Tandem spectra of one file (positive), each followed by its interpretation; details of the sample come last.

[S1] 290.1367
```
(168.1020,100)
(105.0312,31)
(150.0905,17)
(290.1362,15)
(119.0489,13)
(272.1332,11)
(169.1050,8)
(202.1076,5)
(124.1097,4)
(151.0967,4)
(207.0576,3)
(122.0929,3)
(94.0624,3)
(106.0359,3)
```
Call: C16H20NO4+; most likely C16H19NO4 as [M+H]+. No structure assigned. This scan alone may not settle the call. Retention 49 s.
Chance of each structure for C16H19NO4 [M+H]+: Benzoylecgonine, CN1C2CCC1C(C(=O)O)C(OC(=O)c1ccccc1)C2 (0.17); Norcocaine, COC(=O)C1C2CCC(CC1OC(=O)c1ccccc1)N2 (0.06); other (0.77)

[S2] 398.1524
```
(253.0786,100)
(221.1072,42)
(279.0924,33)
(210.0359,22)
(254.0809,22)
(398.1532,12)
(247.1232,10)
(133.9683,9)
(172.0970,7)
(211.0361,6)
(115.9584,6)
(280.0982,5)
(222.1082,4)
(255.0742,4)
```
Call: Likely O=C(O)COCCN1CCN(C2=Nc3ccccc3Sc3ccccc32)CC1 (C21H23N3O3S, [M+H]+). Likely class: Benzothiazepines. Retention 136 s.
Chance of each structure for C21H23N3O3S [M+H]+: O=C(O)COCCN1CCN(C2=Nc3ccccc3Sc3ccccc32)CC1 (0.72); other (0.28)

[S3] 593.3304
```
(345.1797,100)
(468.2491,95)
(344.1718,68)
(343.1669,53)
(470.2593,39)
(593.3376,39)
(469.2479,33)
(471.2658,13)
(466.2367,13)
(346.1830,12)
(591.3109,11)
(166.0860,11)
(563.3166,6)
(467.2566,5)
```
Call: C33H45N4O6+; most likely C33H44N4O6 as [M+H]+. No structure assigned. Retention 148 s.
Chance of each structure for C33H44N4O6 [M+H]+: CCC1=C(C)C(=O)NC1CC1=NC(=Cc2[nH]c(CC3NC(=O)C(CC)C3C)c(C)c2CCC(=O)O)C(CCC(=O)O)=C1C (in silico) (0.12); CCC=C(C)C(Cc1[nH]c(C=C2N=C(CC3NC(=O)C(C)=C3CC)C(C)=C2CCC(=O)O)c(CCC(=O)O)c1C)NC=O (0.04); other (0.84)

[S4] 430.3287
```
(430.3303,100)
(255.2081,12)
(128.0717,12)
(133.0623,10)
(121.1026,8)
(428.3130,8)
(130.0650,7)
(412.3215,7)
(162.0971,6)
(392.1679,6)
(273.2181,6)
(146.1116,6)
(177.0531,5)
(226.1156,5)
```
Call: Fragment formulas: 177.0531 C10H9O3+, 130.0650 C9H8N+. Composition C27H44NO3+; not identified further. Retention 148 s.

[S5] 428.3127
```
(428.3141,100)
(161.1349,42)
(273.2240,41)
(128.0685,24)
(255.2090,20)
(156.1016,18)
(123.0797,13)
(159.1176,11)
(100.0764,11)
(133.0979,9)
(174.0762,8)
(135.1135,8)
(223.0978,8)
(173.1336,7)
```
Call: Fragment formulas: 255.2090 C19H27+, 156.1016 C8H14NO2+, 123.0797 C8H11O+. Tentative composition C27H42NO3+. Retention 166 s.

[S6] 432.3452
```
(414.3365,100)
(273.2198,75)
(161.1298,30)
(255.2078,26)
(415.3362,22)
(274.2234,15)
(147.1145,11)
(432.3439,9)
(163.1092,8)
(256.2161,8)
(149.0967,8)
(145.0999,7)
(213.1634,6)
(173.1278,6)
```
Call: C27H46NO3+; most likely C27H45NO3 as [M+H]+. No structure assigned. Likely class: Steroids and steroid derivatives. This scan alone may not settle the call. Retention 169 s.
Chance of each structure for C27H45NO3 [M+H]+: CC1CNC2(OC3CC4C5CCC6CC(O)CCC6(C)C5CCC4(C)C3C2C)C(O)C1 (0.16); Peimine, CC1CCC2N(C1)CC1C3CC4C(CC(O)C5CC(O)CCC54C)C3CCC1C2(C)O (0.08); CC1CNC2C(C)C3C(CC4C5CCC6CC(O)CCC6(C)C5CCC43C)OC2(O)C1 (0.08); CC1CNC2(CC1O)OC1CC3C4CCC5CC(O)CCC5(C)C4CCC3(C)C1C2C (0.04); other (0.64)

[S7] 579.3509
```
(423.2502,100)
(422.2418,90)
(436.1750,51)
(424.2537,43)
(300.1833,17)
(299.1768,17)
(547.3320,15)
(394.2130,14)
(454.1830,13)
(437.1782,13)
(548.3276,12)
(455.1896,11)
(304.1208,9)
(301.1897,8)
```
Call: Tentative composition C33H47N4O5+. Retention 176 s.

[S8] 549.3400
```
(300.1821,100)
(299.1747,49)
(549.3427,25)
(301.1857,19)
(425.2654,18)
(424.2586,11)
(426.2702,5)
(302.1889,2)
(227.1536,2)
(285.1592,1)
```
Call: C32H45N4O4+; most likely C32H44N4O4 as [M+H]+. No structure assigned. Likely class: Tetrapyrroles and derivatives. This scan alone may not settle the call. Retention 179 s.

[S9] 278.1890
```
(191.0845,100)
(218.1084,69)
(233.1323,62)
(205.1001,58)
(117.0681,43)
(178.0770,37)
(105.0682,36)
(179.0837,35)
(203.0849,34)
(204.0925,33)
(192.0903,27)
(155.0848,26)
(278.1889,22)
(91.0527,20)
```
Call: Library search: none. Candidate ion formulas, none certain: C20H24N+ (49% of fragment height). Top candidate: [M+H]+ of C20H23N. Losses from the precursor: C2H7N to 233.1323. Low-mass fragments fit 155.0848 C12H11+. Retention 186 s.

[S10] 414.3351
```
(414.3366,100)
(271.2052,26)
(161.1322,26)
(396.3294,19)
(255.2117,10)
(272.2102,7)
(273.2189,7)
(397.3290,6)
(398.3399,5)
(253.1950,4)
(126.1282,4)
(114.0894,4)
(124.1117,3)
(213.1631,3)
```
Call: Assigned ions: 273.2189 C19H29O+, 271.2052 C19H27O+, 253.1950 C19H25+, 161.1322 C12H17+. Likely Solasodine, CC1CCC2(NC1)OC1CC3C4CC=C5CC(O)CCC5(C)C4CCC3(C)C1C2C or a close isomer (C27H43NO2, [M+H]+). Retention 221 s.
Chance of each structure for C27H43NO2 [M+H]+: Solasodine, CC1CCC2(NC1)OC1CC3C4CC=C5CC(O)CCC5(C)C4CCC3(C)C1C2C (0.29); CC1CCC2(NC1)OC1CC3C4CCC5CCC=C(O)C5(C)C4CCC3(C)C1C2C (0.06); other (0.65)

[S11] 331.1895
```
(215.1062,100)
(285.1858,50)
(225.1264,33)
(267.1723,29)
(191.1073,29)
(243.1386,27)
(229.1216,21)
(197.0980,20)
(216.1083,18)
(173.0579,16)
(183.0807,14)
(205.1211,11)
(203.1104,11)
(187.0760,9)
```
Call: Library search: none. Formula: undetermined. Losses from the precursor: CH2O2 to 285.1858. Retention 300 s.

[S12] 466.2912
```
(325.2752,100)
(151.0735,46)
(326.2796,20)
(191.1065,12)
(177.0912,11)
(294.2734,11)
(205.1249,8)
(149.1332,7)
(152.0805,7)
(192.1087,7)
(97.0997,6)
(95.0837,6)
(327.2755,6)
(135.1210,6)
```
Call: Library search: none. Formula: undetermined. Losses from the precursor: C2H8NO4P to 325.2752. Low-mass fragments fit 152.0805 C7H10N3O+. Retention 310 s.

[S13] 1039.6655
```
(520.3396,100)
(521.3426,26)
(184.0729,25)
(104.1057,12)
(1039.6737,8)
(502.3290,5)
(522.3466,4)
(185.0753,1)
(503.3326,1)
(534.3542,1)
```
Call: Tentative composition C52H101N2O14P2+. This scan alone may not settle the call. Much of the strong signal is not assigned to this ion. Retention 315 s.

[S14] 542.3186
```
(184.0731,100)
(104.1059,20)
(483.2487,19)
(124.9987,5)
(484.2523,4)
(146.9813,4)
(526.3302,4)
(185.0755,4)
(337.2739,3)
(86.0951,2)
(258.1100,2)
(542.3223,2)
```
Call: Tentative composition C26H50NNaO7P+. Likely class: Glycerophospholipids. Retention 316 s.

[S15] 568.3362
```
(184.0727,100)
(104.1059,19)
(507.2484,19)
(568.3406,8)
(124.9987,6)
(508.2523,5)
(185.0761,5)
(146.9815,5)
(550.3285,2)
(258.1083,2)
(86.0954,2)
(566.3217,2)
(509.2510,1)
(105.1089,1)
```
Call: Tentatively the lipid LPC 22:6 (C30H50NO7P, [M+H]+). Retention 316 s.

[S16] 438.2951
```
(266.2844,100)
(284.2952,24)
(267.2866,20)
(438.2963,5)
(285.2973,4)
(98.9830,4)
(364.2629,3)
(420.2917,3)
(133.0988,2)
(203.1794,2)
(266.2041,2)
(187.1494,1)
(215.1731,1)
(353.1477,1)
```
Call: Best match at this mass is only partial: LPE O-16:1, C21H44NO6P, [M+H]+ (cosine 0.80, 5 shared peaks). Candidate ion formulas, none certain: C21H45NO6P+ (40% of fragment height). Retention 354 s.

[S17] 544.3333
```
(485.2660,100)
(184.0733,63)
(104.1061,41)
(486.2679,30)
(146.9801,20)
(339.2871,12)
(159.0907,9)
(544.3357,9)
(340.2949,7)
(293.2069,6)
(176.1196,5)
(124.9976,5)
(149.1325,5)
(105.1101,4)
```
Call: Composition C26H52NNaO7P+; not identified further. Retention 358 s.

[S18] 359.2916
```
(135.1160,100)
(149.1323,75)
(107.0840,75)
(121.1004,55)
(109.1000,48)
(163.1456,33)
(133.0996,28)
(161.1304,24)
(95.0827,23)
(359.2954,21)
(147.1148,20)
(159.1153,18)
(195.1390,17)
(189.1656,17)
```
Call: Composition C24H39O2+; not identified further. This scan alone may not settle the call. Retention 380 s.

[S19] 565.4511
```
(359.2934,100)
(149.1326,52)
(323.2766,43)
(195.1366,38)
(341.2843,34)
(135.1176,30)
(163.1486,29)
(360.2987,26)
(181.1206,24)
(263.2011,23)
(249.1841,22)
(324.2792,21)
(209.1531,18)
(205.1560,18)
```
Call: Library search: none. Formula: undetermined. Low-mass fragments fit 149.1326 C11H17+. Retention 382 s.

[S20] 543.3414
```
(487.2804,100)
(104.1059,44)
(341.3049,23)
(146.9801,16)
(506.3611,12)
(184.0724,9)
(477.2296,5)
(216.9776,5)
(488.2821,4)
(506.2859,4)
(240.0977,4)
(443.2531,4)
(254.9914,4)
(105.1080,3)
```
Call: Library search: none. Formula: undetermined. Losses from the precursor: C4H8 to 487.2804. Low-mass fragments fit 104.1059 C5H14NO+. Retention 419 s.

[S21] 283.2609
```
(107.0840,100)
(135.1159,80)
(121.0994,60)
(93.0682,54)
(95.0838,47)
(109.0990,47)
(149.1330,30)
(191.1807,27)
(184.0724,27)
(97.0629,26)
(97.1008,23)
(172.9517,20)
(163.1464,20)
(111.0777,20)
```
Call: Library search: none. Formula: undetermined. Low-mass fragments fit 97.1008 C7H13+. Retention 423 s.

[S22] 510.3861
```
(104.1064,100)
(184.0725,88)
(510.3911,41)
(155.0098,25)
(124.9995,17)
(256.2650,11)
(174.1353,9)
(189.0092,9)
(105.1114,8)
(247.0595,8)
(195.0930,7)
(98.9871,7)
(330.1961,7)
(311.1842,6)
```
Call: Main product ions: 184.0725 C5H15NO4P+, 155.0098 C3H8O5P+, 124.9995 C2H6O4P+, 104.1064 C5H14NO+. Probably LPC O-18:0, C26H56NO6P, as [M+H]+. Retention 444 s.

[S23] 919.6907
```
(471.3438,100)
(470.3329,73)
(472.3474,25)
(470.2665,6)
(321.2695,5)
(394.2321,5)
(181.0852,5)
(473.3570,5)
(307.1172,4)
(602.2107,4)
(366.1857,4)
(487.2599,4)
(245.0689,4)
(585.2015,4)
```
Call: Fragment formulas: 473.3570 C28H50NaO4+, 307.1172 C16H19O6+, 181.0852 C10H13O3+. Tentative composition C56H96NaO8+. Retention 474 s.

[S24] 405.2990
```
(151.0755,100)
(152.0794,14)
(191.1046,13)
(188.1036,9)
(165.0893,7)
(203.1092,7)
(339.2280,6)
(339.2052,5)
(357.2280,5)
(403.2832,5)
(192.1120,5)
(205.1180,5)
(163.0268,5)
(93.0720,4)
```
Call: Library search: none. Candidate ion formulas, none certain: C25H41O4+ (32% of fragment height). Low-mass fragments fit 151.0755 C9H11O2+. Retention 480 s.

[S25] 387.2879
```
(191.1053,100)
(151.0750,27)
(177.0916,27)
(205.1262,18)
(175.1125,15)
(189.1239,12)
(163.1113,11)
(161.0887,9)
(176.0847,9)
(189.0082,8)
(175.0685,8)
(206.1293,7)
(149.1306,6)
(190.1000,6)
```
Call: Tentative composition C25H39O3+. This scan alone may not settle the call. Retention 482 s.
Chance of each structure: 11'-Carboxy-gamma-chromanol, Cc1c(O)cc2c(c1C)OC(C)(CCCC(C)CCCC(C)CCC(=O)O)CC2 as [M+H-H2O]+ (0.20); CC(=O)C(C)CCCC(C)=CCCC1(C)CCc2c(C)c(O)c(C)c(C)c2O1 as [M+H]+ (0.05); other (0.75)

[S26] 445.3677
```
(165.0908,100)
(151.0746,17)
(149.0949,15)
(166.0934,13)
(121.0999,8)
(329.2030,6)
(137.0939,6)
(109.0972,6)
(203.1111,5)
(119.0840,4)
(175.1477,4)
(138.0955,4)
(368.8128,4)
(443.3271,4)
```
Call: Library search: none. Candidate ion formulas, none certain: C26H53O3S+ (44% of fragment height). Low-mass fragments fit 165.0908 C10H13O2+, 121.0999 C9H13+. Retention 485 s.

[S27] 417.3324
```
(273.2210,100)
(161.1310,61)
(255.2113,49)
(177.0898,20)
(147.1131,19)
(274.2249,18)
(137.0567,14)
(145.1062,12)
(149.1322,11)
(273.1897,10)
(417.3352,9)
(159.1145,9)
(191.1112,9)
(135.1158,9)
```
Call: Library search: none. Formula: undetermined. Low-mass fragments fit 161.1310 C12H17+, 149.1322 C11H17+, 135.1158 C10H15+. Retention 608 s.

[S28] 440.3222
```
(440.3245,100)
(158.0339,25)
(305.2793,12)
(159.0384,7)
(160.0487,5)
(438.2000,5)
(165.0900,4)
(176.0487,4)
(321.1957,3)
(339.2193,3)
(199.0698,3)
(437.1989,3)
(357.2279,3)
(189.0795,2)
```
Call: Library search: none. Formula: undetermined. Retention 611 s.

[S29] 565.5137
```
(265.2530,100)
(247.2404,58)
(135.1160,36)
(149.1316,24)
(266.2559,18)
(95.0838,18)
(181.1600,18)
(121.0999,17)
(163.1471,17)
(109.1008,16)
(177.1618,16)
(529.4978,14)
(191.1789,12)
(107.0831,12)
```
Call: Composition C36H69O4+; not identified further. Likely class: Fatty Acyls. Retention 612 s.

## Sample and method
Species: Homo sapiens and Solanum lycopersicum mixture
Instrument: maXis
Serum percent: 50
Material: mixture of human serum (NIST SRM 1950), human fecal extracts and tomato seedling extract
Extract: 70/30 methanol/water, SPE Oasis HLB
Title: Gradient benchmark dataset for ordination methods (q-TOF data only)
Tags: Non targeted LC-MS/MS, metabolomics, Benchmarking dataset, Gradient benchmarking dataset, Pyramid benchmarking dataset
